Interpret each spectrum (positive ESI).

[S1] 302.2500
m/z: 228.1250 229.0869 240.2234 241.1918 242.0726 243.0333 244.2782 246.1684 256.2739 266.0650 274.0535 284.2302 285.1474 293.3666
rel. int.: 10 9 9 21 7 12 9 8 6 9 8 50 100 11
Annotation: Best ion formula, uncertain: C18H33NNaO+. Another ion of the same compound would help confirm this. Some main peaks are unassigned, so the spectrum may be mixed. It comes off at 35.4 min.

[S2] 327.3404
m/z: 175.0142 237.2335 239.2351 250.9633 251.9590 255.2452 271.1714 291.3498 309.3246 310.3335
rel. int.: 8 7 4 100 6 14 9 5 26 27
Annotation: Composition C20H43N2O+; not identified further. This scan alone may not settle the call. Some main peaks are unassigned, so the spectrum may be mixed. It comes off at 35.2 min.

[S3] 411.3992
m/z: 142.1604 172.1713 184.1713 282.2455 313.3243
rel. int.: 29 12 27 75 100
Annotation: Ion C25H51N2O2+, likely [M+H]+ of C25H50N2O2; structure open. Likely class: Fatty Acyls. It comes off at 35.0 min.
Fragment ions: 313.3243 C19H41N2O+ loss of C6H10O; 282.2455 C17H32NO2+; 184.1713 C11H22NO+; 172.1713 C10H22NO+; 142.1604 C9H20N+

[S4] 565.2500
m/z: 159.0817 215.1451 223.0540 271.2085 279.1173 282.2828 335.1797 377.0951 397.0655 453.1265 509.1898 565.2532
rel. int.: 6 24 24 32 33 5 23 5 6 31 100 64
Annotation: Best ion formula, uncertain: C29H43O7P2+. It comes off at 35.9 min.
Fragment ions: 565.2532 C29H43O7P2+ (precursor); 509.1898 C25H35O7P2+ loss of C4H8; 453.1265 C21H27O7P2+; 397.0655 C17H19O7P2+; 377.0951 C15H23O7P2+; 271.2085 C19H27O+; 215.1451 C15H19O+; 159.0817 C11H11O+

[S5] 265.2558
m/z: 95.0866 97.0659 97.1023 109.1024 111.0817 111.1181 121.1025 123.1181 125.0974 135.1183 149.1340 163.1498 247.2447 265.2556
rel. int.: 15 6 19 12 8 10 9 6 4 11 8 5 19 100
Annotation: Best ion formula, uncertain: C18H33O+. It comes off at 35.7 min.
Fragment ions: 265.2556 C18H33O+ (precursor); 247.2447 C18H31+ loss of H2O; 163.1498 C12H19+; 149.1340 C11H17+; 135.1183 C10H15+; 125.0974 C8H13O+; 123.1181 C9H15+; 121.1025 C9H13+; 111.1181 C8H15+; 111.0817 C7H11O+; 109.1024 C8H13+; 97.1023 C7H13+; 97.0659 C6H9O+; 95.0866 C7H11+

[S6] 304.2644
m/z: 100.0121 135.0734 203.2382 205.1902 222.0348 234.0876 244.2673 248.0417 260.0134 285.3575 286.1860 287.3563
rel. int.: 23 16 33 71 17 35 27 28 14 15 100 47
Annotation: Composition C18H35NNaO+; not identified further. Another ion of the same compound would help confirm this. It comes off at 35.5 min.

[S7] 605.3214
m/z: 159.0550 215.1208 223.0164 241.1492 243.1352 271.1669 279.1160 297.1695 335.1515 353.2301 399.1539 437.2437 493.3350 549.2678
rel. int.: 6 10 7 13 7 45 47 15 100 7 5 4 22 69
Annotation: Composition C33H51O6P2+; not identified further. This scan alone may not settle the call. It comes off at 34.3 min.

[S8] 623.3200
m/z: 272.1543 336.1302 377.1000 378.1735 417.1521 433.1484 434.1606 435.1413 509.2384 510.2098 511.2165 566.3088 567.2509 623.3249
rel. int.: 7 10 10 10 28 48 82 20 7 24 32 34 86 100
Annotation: Best ion formula, uncertain: C33H51O7P2+. The selected precursor is its M+2 isotope peak. It comes off at 35.2 min.

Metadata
Sample origin: Mus musculus
Acquired on: LTQ Orbitrap Velos
Preparation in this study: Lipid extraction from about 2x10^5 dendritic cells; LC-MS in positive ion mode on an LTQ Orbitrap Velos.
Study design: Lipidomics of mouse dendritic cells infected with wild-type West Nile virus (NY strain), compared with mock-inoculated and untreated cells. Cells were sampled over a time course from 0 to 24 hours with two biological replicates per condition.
Material: dendritic cells
Method: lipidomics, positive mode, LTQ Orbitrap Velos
Time: 0 h
Treatment: untreated
Project: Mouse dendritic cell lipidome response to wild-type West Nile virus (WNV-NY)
